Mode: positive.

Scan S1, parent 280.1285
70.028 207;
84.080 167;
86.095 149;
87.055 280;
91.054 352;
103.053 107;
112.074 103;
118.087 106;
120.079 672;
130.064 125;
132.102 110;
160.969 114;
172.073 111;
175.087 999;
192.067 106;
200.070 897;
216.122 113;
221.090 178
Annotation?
[M+H]+ of C13H17N3O4; probably asparaginyl-phenylalanine, NC(=O)CC(N)C(=O)NC(Cc1ccccc1)C(=O)O or a near isomer. (p = 0.84). Retention time: 2.0 min.
Chance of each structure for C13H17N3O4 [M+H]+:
asparaginyl-phenylalanine, NC(=O)CC(N)C(=O)NC(Cc1ccccc1)C(=O)O: 0.84
other: 0.16
Peak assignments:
70.028 C3H4NO+
86.095 C5H12N+
87.055 C3H7N2O+
91.054 C7H7+
103.053 C8H7+
118.087 C5H12NO2+
130.064 C9H8N+
132.102 C6H14NO2+
175.087 C10H11N2O+
192.067 C13H8N2+•
200.070 C12H10NO2+

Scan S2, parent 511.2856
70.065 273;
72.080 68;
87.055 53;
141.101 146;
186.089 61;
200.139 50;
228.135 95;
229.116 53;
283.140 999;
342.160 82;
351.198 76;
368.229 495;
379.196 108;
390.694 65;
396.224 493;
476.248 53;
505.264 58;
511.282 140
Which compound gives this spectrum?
Tentative composition C23H39N6O7+. A better scan would help confirm this. (p = 0.73). Retention time: 2.3 min.
Peak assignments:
70.065 C4H8N+
72.080 C4H10N+
87.055 C3H7N2O+
141.101 C7H13N2O+
200.139 C9H18N3O2+
228.135 C10H18N3O3+
283.140 C12H19N4O4+
351.198 C12H27N6O6+
368.229 C17H30N5O4+
379.196 C18H27N4O5+
396.224 C18H30N5O5+
476.248 C23H34N5O6+
511.282 precursor

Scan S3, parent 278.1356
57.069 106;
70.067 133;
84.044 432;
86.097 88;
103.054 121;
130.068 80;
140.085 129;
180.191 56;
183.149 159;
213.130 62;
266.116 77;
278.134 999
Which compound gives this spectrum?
By mass alone: 86.097 C5H12N+, 84.044 C4H6NO+. Commonly read as 86.097 (leucine or isoleucine immonium), 84.044 (glutamate or glutamine fragment), though other structures fit. Retention time: 2.8 min.

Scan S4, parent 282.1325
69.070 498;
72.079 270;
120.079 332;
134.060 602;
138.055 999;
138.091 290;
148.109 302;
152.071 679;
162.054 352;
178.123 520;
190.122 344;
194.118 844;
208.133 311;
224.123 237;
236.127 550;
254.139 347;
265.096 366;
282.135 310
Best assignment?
Likely formula C14H19NO5 ([M+H]+, ion C14H20NO5+). (p = 0.82). Retention time: 2.9 min.
Chance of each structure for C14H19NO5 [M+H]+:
CCC(C)C(C(=O)O)N1C(=O)C2C3CCC(O3)C2C1=O: 0.07
CC(C)CC(C(=O)O)N1C(=O)C2C3CCC(O3)C2C1=O: 0.06
other: 0.87
Peak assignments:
69.070 C5H9+
134.060 C8H8NO+
138.055 C7H8NO2+
138.091 C8H12NO+
152.071 C8H10NO2+
178.123 C11H16NO+
190.122 C12H16NO+
194.118 C11H16NO2+
208.133 C12H18NO2+
236.127 C13H18NO3+
254.139 C13H20NO4+
282.135 precursor

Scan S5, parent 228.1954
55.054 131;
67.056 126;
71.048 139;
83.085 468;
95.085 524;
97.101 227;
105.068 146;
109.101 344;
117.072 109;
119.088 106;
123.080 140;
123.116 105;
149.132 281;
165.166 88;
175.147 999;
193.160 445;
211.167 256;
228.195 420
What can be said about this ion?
Ion formula C13H26NO2+; adduct and structure open. (p = 1.00). Retention time: 4.8 min.
Peak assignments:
55.054 C4H7+
83.085 C6H11+
95.085 C7H11+
97.101 C7H13+
109.101 C8H13+
123.080 C8H11O+
123.116 C9H15+
149.132 C11H17+
193.160 C13H21O+
228.195 precursor

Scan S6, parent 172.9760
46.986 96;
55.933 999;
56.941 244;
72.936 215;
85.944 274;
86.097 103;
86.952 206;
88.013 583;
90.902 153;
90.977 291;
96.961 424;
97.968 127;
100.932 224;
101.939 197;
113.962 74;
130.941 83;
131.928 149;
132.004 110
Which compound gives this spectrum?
Reads as inorganic or metal-containing ion. (p = 0.80). Retention time: 5.3 min.

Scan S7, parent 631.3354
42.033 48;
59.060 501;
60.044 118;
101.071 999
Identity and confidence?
By mass alone: 101.071 C4H9N2O+, 60.044 C2H6NO+, 59.060 C2H7N2+. Retention time: 8.0 min.

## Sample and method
Source: Penicillium atrosanguineum
Instrument: 6545 Q-TOF LC/MS
Study design: Penicillium atrosanguineum was grown on various growth media and carbon sources to find what triggers production of the radical phoenicin. Extracts were analysed by LC-MS and molecular networking.
Preparation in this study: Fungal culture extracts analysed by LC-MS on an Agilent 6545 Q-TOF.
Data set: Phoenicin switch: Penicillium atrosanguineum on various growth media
